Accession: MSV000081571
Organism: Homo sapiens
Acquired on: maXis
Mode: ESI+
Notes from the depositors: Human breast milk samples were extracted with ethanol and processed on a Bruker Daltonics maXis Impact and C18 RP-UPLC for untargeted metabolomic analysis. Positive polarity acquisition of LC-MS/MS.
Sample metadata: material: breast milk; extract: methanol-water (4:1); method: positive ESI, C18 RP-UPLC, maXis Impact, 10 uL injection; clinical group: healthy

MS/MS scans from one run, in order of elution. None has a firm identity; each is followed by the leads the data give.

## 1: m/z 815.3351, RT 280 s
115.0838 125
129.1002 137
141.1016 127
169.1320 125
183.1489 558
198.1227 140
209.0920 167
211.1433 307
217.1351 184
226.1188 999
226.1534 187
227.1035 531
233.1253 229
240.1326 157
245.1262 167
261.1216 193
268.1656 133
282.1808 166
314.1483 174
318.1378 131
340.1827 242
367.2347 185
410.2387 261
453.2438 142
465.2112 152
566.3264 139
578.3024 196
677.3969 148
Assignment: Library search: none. No confident formula.

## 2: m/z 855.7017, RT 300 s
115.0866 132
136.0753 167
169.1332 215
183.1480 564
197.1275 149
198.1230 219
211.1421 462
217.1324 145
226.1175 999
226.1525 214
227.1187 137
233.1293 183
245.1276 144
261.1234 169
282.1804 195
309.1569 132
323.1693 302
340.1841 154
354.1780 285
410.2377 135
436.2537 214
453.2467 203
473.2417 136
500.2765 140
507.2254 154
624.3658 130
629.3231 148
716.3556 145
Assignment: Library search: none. No confident formula. Fragments with one fitting formula: 115.0866 C5H11N2O+.

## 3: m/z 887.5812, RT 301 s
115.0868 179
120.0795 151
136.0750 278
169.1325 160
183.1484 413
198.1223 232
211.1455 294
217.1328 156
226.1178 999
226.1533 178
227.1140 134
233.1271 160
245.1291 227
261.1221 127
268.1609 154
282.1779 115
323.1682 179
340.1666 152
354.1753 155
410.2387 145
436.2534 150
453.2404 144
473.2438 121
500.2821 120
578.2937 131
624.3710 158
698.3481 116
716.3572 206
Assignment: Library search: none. No confident formula. Fragments with one fitting formula: 115.0868 C5H11N2O+.

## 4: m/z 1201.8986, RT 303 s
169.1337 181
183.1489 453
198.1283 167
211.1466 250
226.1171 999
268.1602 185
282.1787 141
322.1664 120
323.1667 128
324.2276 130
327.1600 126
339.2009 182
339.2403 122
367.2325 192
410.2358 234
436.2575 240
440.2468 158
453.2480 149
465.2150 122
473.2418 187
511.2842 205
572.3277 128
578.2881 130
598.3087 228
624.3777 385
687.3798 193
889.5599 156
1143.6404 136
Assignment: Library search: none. No confident formula. Fragments with one fitting formula: 169.1337 C9H17N2O+.

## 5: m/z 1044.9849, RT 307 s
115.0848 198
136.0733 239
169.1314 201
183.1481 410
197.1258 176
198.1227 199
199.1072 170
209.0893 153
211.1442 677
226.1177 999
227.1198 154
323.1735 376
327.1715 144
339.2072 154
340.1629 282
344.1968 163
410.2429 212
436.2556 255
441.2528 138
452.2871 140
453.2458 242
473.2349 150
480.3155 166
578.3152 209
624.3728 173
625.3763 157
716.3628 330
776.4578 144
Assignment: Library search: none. No confident formula.

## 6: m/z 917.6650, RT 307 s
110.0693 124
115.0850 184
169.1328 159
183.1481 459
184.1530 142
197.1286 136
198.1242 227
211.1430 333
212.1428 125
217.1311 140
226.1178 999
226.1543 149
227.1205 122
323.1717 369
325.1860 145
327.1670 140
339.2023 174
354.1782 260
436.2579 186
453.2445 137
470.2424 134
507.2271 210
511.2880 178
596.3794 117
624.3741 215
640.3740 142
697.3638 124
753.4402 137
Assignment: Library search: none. No confident formula.

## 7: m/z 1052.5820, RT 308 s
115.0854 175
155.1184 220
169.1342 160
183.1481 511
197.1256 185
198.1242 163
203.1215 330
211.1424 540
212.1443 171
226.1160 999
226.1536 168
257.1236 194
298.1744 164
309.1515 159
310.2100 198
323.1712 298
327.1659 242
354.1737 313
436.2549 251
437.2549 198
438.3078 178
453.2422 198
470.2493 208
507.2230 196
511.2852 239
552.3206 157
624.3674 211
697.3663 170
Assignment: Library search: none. No confident formula. Fragments with one fitting formula: 169.1342 C9H17N2O+, 155.1184 C8H15N2O+.

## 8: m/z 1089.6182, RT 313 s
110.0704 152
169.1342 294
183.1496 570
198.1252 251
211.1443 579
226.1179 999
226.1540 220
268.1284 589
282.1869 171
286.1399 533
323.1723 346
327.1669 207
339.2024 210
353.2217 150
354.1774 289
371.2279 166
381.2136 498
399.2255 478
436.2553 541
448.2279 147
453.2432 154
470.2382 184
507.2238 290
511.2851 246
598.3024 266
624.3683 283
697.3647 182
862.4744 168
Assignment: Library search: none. No confident formula. Fragments with one fitting formula: 169.1342 C9H17N2O+, 110.0704 C5H8N3+. Often a marker: 110.0704 (histidine immonium); isomers are possible.

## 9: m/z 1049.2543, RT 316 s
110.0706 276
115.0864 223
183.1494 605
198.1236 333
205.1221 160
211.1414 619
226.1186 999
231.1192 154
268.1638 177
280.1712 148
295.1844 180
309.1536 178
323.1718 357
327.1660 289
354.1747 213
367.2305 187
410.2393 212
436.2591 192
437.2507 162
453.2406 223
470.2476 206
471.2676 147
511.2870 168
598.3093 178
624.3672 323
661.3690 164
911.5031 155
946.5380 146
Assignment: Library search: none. No confident formula. Fragments with one fitting formula: 115.0864 C5H11N2O+, 110.0706 C5H8N3+. Often a marker: 110.0706 (histidine immonium); isomers are possible.
